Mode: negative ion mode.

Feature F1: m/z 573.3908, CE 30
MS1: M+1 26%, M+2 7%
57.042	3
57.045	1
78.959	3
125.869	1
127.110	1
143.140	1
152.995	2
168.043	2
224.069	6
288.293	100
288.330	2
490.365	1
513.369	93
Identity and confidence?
Neutral losses: C2H4O2 to 513.369. Ranked ion formulas (unconfirmed): C33H53N2O6- (77% of fragment height). RT 2.3 min.

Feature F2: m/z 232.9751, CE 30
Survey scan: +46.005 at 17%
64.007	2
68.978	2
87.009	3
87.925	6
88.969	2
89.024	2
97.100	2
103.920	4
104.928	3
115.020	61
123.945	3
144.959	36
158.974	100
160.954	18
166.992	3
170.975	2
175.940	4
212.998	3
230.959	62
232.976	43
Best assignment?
Reads as inorganic or metal-containing ion. RT 2.5 min.

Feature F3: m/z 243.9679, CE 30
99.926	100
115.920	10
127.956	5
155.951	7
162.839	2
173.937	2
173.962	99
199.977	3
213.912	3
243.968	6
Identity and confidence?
Reads as inorganic or metal-containing ion. RT 2.6 min.

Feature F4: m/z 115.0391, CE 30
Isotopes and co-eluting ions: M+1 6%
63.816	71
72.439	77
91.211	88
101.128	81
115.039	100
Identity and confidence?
Best ion formula, uncertain: C5H7O3-. This scan alone may not settle the call. Much of the strong signal is not assigned to this ion. RT 2.3 min.

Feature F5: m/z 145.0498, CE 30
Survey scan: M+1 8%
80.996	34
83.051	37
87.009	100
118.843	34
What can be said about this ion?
Best ion formula, uncertain: C6H9O4-. RT 2.4 min.
Peak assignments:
m/z 83.051 C5H7O- (loss of CH2O3)
m/z 87.009 C3H3O3- (loss of C3H6O)

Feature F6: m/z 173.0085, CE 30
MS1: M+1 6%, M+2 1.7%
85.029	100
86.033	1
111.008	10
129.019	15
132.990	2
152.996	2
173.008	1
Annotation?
Likely Aconitic acid, O=C(O)C=C(CC(=O)O)C(=O)O (C6H6O6, [M-H]-). RT 2.7 min.
Peak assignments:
m/z 85.029 C4H5O2- (loss of C2O4)
m/z 111.008 C5H3O3- (loss of CH2O3)
m/z 129.019 C5H5O4- (loss of CO2)
m/z 173.008 C6H5O6- precursor
Possible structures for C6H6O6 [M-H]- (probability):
88% Aconitic acid, O=C(O)C=C(CC(=O)O)C(=O)O
12% none of these

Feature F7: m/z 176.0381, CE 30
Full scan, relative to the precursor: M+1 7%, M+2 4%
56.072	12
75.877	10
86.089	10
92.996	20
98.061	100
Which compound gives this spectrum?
C6H10NO3S-; most likely C6H11NO3S as [M-H]-. No structure assigned. RT 2.3 min.
Peak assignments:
m/z 98.061 C5H8NO- (loss of CH2O2S)
Possible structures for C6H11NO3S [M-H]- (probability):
5% 2-(2-oxopropylamino)-3-sulfanylpropanoic acid, CC(=O)CNC(CS)C(=O)O
4% 2-acetamido-4-sulfanylbutanoic acid, CC(=O)NC(CCS)C(=O)O
3% O=C(O)CNC(=O)CCCS (in silico)
88% none of these

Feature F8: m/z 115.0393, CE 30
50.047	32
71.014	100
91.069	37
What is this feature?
C5H7O3-; most likely C5H8O3 as [M-H]-. No structure assigned. The spectrum may be mixed. RT 2.4 min.
Peak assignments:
m/z 71.014 C3H3O2- (loss of C2H4O)
Possible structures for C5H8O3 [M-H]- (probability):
33% 4-methyloxetane-2-carboxylic acid, CC1CC(C(=O)O)O1
12% 2-Oxopentanoic acid, CCCC(=O)C(=O)O
11% 4-hydroxy-3-methylbut-2-enoic acid, CC(=CC(=O)O)CO
6% Hydroxyethyl acrylate, C=CC(=O)OCCO
38% none of these

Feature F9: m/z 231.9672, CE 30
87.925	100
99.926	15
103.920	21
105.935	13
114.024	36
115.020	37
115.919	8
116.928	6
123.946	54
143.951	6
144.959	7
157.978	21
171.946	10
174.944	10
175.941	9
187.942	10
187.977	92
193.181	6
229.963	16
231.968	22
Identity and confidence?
Reads as inorganic or metal-containing ion. RT 2.5 min.

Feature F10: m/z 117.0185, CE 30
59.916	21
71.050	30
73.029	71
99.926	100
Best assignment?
Composition C4H5O4-; not identified further. This scan alone may not settle the call. RT 2.5 min.

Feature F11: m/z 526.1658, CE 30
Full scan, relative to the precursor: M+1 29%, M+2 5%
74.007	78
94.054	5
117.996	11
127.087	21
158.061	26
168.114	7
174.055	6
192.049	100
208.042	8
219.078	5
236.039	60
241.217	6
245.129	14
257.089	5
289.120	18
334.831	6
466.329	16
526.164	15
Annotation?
C26H28N3O7S-; most likely C26H29N3O7S as [M-H]-. No structure assigned. RT 2.3 min.
Peak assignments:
m/z 74.007 C2H4NS-
m/z 117.996 C3H4NO2S-
m/z 127.087 C6H11N2O-
m/z 158.061 C10H8NO-
m/z 168.114 C8H14N3O-
m/z 174.055 C10H8NO2-
m/z 192.049 C10H10NOS-
m/z 208.042 C10H10NO2S-
m/z 236.039 C11H10NO3S-
m/z 245.129 C14H17N2O2-
m/z 526.164 C26H28N3O7S- precursor

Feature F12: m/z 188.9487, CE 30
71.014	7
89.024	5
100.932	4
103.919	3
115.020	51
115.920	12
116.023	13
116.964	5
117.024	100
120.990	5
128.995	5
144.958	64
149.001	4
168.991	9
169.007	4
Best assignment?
Probably not a sample metabolite as such: iron adduct ion, FeC4H5O5-. The spectrum may be mixed. RT 2.5 min.

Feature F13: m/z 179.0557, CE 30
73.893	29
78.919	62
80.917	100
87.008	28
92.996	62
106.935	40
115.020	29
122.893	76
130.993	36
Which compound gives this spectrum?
Composition C6H11O6-; not identified further. This ion alone may not settle the call. The spectrum may be mixed. RT 2.6 min.

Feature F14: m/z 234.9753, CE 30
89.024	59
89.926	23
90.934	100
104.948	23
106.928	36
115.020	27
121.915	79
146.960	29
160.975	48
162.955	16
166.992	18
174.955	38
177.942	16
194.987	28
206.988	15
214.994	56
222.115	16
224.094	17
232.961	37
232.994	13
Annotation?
Reads as inorganic or metal-containing ion. RT 2.5 min.

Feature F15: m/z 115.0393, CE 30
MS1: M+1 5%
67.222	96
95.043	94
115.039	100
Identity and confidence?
Best ion formula, uncertain: C5H7O3-. This scan alone may not settle the call. RT 2.4 min.

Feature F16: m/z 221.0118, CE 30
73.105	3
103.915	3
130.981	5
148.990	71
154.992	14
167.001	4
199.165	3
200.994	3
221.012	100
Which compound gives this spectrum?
Ranked ion formulas (unconfirmed): C7H9O6S- (54% of fragment height). RT 2.6 min.

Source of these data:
MS platform: Thermo Q Exactive HF hybrid Orbitrap
This injection: run type: pooled QC; material: HEK cells; chromatography: HILIC; XBridge BEH Amide (100 x 2.1mm,2.5um)
Project: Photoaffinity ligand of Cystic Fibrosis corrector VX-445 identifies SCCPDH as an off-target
